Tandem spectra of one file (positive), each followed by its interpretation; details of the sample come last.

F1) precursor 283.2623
strong (>30%): 283.2632 [C18H35O2+ (precursor)]
medium (5-30%): 55.0549 [C4H7+] 57.0705 [C4H9+] 67.0548 [C5H7+] 69.0705 [C5H9+] 81.0705 [C6H9+] 83.0861 [C6H11+] 95.0860 [C7H11+] 97.1017 [C7H13+] 109.1015 [C8H13+] 123.1170 [C9H15+] 135.1170 [C10H15+] 163.1482 247.2416
weak (<5%): 71.0497 [C4H7O+] 71.0861 [C5H11+] 85.0766 93.0702 [C7H9+] 121.1014 [C9H13+] 136.0871 137.1328 [C10H17+] 149.1330 [C11H17+] 159.0666 161.0829 165.9557 200.0929 201.0879 241.1190
-> Likely formula C18H34O2 ([M+H]+, ion C18H35O2+). Observed at 1296 s.

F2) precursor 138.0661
strong (>30%): 56.0502 [C3H6N+ loss of C3H2N2O] 69.0454 [C3H5N2+ loss of C3H3NO] 95.0609 [C5H7N2+ loss of HNCO] 96.0562 [C4H6N3+ loss of C2H2O] 97.0765 111.0557 [C5H7N2O+ loss of HCN] 121.0762 138.0663 [C6H8N3O+ (precursor)]
medium (5-30%): 54.0344 [C3H4N+ loss of C3H4N2O] 55.9351 58.0658 68.0501 [C4H6N+ loss of C2H2N2O] 70.0658 [C4H8N+ loss of C2N2O] 80.0500 [C5H6N+ loss of CH2N2O] 81.0453 [C4H5N2+ loss of C2H3NO] 81.0578 82.0656 [C5H8N+ loss of CN2O] 83.0609 [C4H7N2+ loss of C2HNO] 93.0452 [C5H5N2+ loss of CH3NO] 94.0657 96.0597 96.0812 97.0400 [C4H5N2O+ loss of C2H3N] 110.0718 [C5H8N3+ loss of CO] 111.0921 120.0559 [C6H6N3+ loss of H2O] 123.0791 128.9509
-> Ion formula C6H8N3O+; adduct and structure open. Observed at 1296 s.

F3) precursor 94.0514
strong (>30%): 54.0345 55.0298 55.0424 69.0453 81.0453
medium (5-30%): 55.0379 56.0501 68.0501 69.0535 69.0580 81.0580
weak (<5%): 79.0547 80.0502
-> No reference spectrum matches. Formula: undetermined. Fragments with one fitting formula: 81.0453 C4H5N2+, 56.0501 C3H6N+, 55.0298 C2H3N2+, 54.0345 C3H4N+. Observed at 1296 s.

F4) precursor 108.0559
strong (>30%): 67.0423 81.0579 108.0561 [C5H6N3+ (precursor)]
medium (5-30%): 66.0345 [C4H4N+ loss of CH2N2] 68.0502 [C4H6N+ loss of CN2] 80.0501 81.0453 [C4H5N2+ loss of HCN] 93.0452
-> Likely formula C5H5N3 ([M+H]+, ion C5H6N3+). Observed at 1296 s.

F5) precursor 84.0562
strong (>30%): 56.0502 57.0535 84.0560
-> Likely formula C3H5N3 ([M+H]+, ion C3H6N3+). Observed at 1297 s.

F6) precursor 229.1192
strong (>30%): 147.0667 [C7H7N4+ loss of C4H6N2] 188.0931 [C9H10N5+ loss of C2H3N] 188.1055 [C10H12N4+•] 229.1196 [C11H13N6+ (precursor)]
medium (5-30%): 81.0454 [C4H5N2+] 106.0405 [C5H4N3+] 110.0715 [C5H8N3+] 120.0559 [C6H6N3+] 122.0715 [C6H8N3+] 146.0715 [C8H8N3+ loss of C3H5N3] 149.0825 [C7H9N4+ loss of C4H4N2] 161.0822 [C8H9N4+ loss of C3H4N2] 163.0985 [C8H11N4+ loss of C3H2N2] 187.0979 [C10H11N4+ loss of CH2N2] 189.1009 [C9H11N5+•] 202.1086 [C10H12N5+ loss of HCN] 206.1037 212.0931 [C11H10N5+ loss of NH3]
weak (<5%): 134.0714 [C7H8N3+ loss of C4H5N3] 150.0898 171.0664 [C9H7N4+ loss of C2H6N2]
-> Tentative composition C11H13N6+. Observed at 1298 s.

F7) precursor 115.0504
strong (>30%): 59.0373 73.0766
medium (5-30%): 56.0502 [C3H6N+ loss of CHNO2] 67.0299 [C3H3N2+ loss of CH4O2] 72.0814 73.0402 [C2H5N2O+ loss of C2H2O] 74.0607 82.0532 88.0401 [C3H6NO2+ loss of HCN] 97.0767 98.0605 115.0505 [C4H7N2O2+ (precursor)]
weak (<5%): 69.0454 [C3H5N2+ loss of CH2O2] 87.0558 [C3H7N2O+ loss of CO] 94.8981 105.8579
-> Tentative composition C4H7N2O2+. The call may need more than this one scan. Observed at 1298 s.
Structure candidates for C4H6N2O2 [M+H]+, most likely first: 5-(hydroperoxymethyl)-1H-imidazole, OOCc1cnc[nH]1 (0.26); 2,5-Diketopiperazine, OC1=NCC(O)=NC1 (0.03); other (0.71)

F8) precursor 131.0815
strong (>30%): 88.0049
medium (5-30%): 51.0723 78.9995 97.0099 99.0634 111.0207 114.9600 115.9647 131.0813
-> Tentative composition C5H11N2O2+. Another ion of the same compound would help confirm this. Much of the strong signal is not assigned to this ion. Observed at 1298 s.

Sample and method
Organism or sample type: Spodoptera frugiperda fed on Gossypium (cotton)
MS platform: Q Exactive
Preparation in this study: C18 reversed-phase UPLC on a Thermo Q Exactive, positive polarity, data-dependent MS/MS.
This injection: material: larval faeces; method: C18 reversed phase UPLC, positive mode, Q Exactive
Title: Massive Cotton pos gutcontent faeces
